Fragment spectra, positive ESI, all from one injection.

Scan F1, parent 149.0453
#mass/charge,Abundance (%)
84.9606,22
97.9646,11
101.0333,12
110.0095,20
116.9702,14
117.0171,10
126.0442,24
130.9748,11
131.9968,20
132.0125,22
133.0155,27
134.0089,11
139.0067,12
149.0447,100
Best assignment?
The ion is C6H13S2+. A better scan would help confirm this. Much of the strong signal is not assigned to this ion. Retention time: 0.8 min.

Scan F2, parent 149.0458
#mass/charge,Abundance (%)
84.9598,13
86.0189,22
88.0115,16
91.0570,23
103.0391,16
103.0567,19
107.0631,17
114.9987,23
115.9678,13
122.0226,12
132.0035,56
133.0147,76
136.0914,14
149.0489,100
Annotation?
Neutral losses: CH2O2 to 103.0391. Low-mass fragments fit 103.0391 C4H7O3+. No formula scored well. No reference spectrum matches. Retention time: 0.8 min.

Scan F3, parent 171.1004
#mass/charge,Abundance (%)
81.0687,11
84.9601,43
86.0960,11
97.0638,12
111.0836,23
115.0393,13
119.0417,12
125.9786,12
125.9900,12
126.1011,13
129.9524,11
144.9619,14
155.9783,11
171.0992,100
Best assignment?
Low-mass fragments fit 115.0393 C5H7O3+. No formula scored well. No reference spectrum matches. Retention time: 0.8 min.

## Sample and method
MS platform: maXis
Method: maXis
Run type: blank
Project: UCSF E lenta cultures of 30 isolates
Tags: culture
